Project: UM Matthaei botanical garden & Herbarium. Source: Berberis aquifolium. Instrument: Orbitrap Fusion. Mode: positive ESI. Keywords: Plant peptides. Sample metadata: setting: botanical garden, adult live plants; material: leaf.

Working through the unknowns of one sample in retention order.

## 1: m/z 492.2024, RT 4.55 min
{"peak_list": [[492.2024, 100, "C28H30NO7+ precursor"], [298.1079, 13, "C17H16NO4+"], [283.0967, 11, "C17H15O4+"], [293.1166, 7, "C19H17O3+"], [291.1023, 6, "C19H15O3+"], [295.0964, 5, "C18H15O4+"], [58.0661, 3, "C3H8N+"], [277.0865, 3, "C18H13O3+"], [312.1235, 3, "C18H18NO4+"], [475.1773, 3, "C28H27O7+ (loss of NH3)"], [445.1647, 2, "C27H25O6+ (loss of CH5NO)"], [279.1013, 2, "C18H15O3+"], [137.0599, 2, "C8H9O2+"], [153.0546, 2, "C8H9O3+"], [307.0969, 2, "C19H15O4+"], [151.0755, 1, "C9H11O2+"], [292.0736, 1, "C18H12O4+•"], [431.1505, 1, "C26H23O6+ (loss of C2H7NO)"], [267.1023, 1, "C17H15O3+"], [284.1293, 1, "C17H18NO3+"], [477.1792, 1], [303.0509, 1, "C15H11O7+"], [293.0840, 1], [457.1646, 1, "C28H25O6+ (loss of H2O + NH3)"], [298.1420, 1], [147.0442, 1, "C9H7O2+"], [447.1417, 1], [265.0876, 1, "C17H13O3+"]]}
What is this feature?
Best ion formula, uncertain: C28H30NO7+.
Candidates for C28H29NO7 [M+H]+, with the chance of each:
- COc1cc2c(c(OC)c1OC)-c1ccc(OC)c(=O)cc1C(NC(=O)COc1ccccc1)CC2: 0.10
- not listed: 0.90

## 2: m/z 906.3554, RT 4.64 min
{"peak_list": [[296.1046, 100, "C18H16O4+•"], [295.0970, 21, "C18H15O4+"], [906.3545, 20, "C40H60NO22+ precursor"], [284.1052, 9], [744.2995, 6], [281.0812, 5, "C17H13O4+"], [283.0961, 4, "C17H15O4+"], [713.2584, 4], [311.0927, 4], [681.2371, 2], [267.1014, 2]]}
Identity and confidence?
Best ion formula, uncertain: C40H60NO22+. Another ion of the same compound would help confirm this.

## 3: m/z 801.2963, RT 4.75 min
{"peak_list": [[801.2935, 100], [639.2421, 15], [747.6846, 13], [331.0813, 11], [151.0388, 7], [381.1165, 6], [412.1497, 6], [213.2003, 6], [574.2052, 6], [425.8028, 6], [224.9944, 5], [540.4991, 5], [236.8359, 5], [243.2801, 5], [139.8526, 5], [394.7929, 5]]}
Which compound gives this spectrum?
Composition C38H50NaO17+; not identified further. A better scan would help confirm this.

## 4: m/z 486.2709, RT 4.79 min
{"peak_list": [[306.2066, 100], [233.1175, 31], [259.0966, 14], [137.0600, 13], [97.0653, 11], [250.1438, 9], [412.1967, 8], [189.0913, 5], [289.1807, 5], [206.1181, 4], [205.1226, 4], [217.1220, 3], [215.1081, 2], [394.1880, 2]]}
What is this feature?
Neutral losses: C6H12O6 to 306.2066. Ranked ion formulas (unconfirmed): C24H40NO9+ 0.61. If right, neutral C24H36O9, [M+NH4]+. If C24H40NO9+: fragment formulas: 412.1967 C20H30NO8+, 306.2066 C18H28NO3+, 289.1807 C18H25O3+, 259.0966 C15H15O4+, 250.1438 C14H20NO3+, 233.1175 C14H17O3+, 206.1181 C12H16NO2+, 205.1226 C13H17O2+, 189.0913 C12H13O2+, 137.0600 C8H9O2+, 97.0653 C6H9O+. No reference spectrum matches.

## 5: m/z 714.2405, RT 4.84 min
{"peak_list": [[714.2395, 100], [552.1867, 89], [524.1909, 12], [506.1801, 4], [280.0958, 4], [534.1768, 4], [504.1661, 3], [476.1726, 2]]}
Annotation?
Neutral losses: C6H10O5 to 552.1867. Ranked ion formulas (unconfirmed): C35H40NO15+ 0.31. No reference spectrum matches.

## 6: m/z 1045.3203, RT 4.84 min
{"peak_list": [[209.0810, 100, "C11H13O4+"], [673.1913, 57, "C36H33O13+"], [523.1241, 46], [525.1386, 31], [685.1815, 27, "C26H37O21+"], [177.0547, 25, "C10H9O3+"], [491.0974, 23, "C26H19O10+"], [835.2502, 14], [703.2025, 13, "C37H35O14+"], [463.1021, 11, "C25H19O9+"], [181.0857, 11, "C10H13O3+"], [479.0984, 11, "C25H19O10+"], [509.1045, 10, "C33H17O6+"], [493.1139, 10, "C26H21O10+"], [149.0601, 8, "C9H9O2+"], [179.0702, 8, "C10H11O3+"], [641.1517, 6, "C31H29O15+"], [505.1152, 6, "C27H21O10+"], [653.1542, 6], [208.0733, 6], [524.1314, 5], [315.0504, 5, "C16H11O7+"], [207.0656, 5, "C11H11O4+"], [153.0550, 5, "C8H9O3+"], [567.1515, 4], [137.0598, 4], [473.0824, 3], [747.3831, 3]]}
What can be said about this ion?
Best ion formula, uncertain: C49H57O25+. Another ion of the same compound would help confirm this.

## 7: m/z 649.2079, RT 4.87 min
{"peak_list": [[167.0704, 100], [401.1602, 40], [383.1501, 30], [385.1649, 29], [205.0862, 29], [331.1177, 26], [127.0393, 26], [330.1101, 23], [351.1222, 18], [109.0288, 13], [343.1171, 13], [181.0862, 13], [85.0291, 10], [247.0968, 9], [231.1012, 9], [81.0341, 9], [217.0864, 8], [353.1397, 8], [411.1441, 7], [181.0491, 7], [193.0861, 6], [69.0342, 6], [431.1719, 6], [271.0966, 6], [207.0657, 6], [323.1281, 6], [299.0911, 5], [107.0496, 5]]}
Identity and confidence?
Ranked ion formulas (unconfirmed): C38H33O10+ 0.67. If right, neutral C38H32O10, [M+H]+. If C38H33O10+: main product ions: 411.1441 C23H23O7+, 401.1602 C22H25O7+, 385.1649 C22H25O6+, 383.1501 C22H23O6+, 353.1397 C21H21O5+, 351.1222 C21H19O5+, 343.1171 C19H19O6+, 331.1177 C18H19O6+, 323.1281 C20H19O4+, 299.0911 C17H15O5+, 271.0966 C16H15O4+, 247.0968 C14H15O4+, 231.1012 C14H15O3+, 217.0864 C13H13O3+, 207.0657 C11H11O4+, 205.0862 C12H13O3+, 193.0861 C11H13O3+, 181.0862 C10H13O3+, 181.0491 C9H9O4+, 167.0704 C9H11O3+, 127.0393 C6H7O3+, 109.0288 C6H5O2+, 107.0496 C7H7O+, 85.0291 C4H5O2+, 81.0341 C5H5O+, 69.0342 C4H5O+. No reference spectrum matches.

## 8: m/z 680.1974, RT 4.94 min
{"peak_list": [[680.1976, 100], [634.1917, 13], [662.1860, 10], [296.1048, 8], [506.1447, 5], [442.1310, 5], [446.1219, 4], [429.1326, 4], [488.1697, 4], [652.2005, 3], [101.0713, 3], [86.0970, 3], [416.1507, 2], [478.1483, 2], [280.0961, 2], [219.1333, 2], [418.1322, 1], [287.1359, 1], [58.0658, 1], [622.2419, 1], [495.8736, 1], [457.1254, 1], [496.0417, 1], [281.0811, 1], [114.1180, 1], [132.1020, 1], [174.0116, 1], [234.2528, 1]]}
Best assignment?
Neutral losses: H2O to 662.1860, CH2O2 to 634.1917. Small ions: 101.0713 C4H9N2O+, 86.0970 C5H12N+, 58.0658 C3H8N+. No formula scored well. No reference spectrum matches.

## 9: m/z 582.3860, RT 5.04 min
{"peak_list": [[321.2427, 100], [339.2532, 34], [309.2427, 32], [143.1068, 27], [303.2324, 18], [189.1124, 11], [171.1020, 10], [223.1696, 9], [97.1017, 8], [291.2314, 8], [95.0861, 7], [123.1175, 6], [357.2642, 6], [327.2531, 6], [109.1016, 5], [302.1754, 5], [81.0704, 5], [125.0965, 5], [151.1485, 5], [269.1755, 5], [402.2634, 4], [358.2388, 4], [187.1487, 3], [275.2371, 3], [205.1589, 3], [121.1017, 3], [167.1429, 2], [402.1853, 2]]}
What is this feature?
Small ions: 171.1020 C9H15O3+, 123.1175 C9H15+, 109.1016 C8H13+, 97.1017 C7H13+, 95.0861 C7H11+. No formula scored well. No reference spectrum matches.

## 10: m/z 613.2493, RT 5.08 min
{"peak_list": [[451.1944, 100, "C21H32NaO9+"], [289.1412, 65, "C15H22NaO4+"], [613.2461, 56, "C27H42NaO14+ precursor"], [167.0704, 8, "C9H11O3+"], [181.0500, 7, "C9H9O4+"], [191.0707, 5, "C11H11O3+"], [385.1290, 4], [387.1438, 3], [417.1555, 3], [233.0808, 2], [185.0423, 2], [235.0964, 2]]}
Best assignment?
Likely formula C27H42O14 ([M+Na]+, ion C27H42NaO14+).

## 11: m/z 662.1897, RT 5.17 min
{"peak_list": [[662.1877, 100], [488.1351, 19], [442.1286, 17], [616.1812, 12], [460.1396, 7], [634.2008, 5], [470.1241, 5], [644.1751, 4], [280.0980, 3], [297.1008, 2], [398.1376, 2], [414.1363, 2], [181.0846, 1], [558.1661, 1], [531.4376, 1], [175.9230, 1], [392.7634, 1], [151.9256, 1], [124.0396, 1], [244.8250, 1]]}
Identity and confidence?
Ranked ion formulas (unconfirmed): C34H32NO13+ 0.51. If C34H32NO13+: main product ions: 644.1751 C34H30NO12+, 616.1812 C33H30NO11+, 488.1351 C27H22NO8+, 470.1241 C27H20NO7+, 460.1396 C26H22NO7+, 442.1286 C26H20NO6+, 414.1363 C25H20NO5+, 398.1376 C25H20NO4+, 280.0980 C17H14NO3+, 124.0396 C6H6NO2+. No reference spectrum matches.

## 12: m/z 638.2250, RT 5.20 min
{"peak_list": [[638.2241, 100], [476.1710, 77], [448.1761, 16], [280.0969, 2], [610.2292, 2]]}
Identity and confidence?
Neutral losses: C6H10O5 to 476.1710. Ranked ion formulas (unconfirmed): C33H36NO12+ 0.16. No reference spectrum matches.

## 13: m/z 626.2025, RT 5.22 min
{"peak_list": [[58.0660, 100, "C3H8N+"], [626.2029, 95, "C26H37NNaO15+ precursor"], [296.1046, 52], [581.1439, 17], [549.1180, 10], [281.0833, 5], [567.2390, 4], [212.2108, 4], [583.1605, 4], [539.2523, 4], [394.0347, 4]]}
Best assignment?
Best ion formula, uncertain: C26H37NNaO15+. Another ion of the same compound would help confirm this.

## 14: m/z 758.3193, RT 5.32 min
{"peak_list": [[296.1046, 100, "C18H16O4+•"], [295.0967, 22, "C18H15O4+"], [758.3175, 19, "C35H52NO17+ precursor"], [58.0660, 13], [281.0810, 6, "C17H13O4+"], [267.1008, 3], [713.2607, 3]]}
Annotation?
Best ion formula, uncertain: C35H52NO17+. A better scan would help confirm this.

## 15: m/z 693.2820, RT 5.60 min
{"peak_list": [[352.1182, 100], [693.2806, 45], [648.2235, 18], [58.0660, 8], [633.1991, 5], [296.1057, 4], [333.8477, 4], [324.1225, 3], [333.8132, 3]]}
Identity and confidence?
Neutral losses: C2H7N to 648.2235. Small ions: 58.0660 C3H8N+. No formula scored well. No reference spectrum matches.
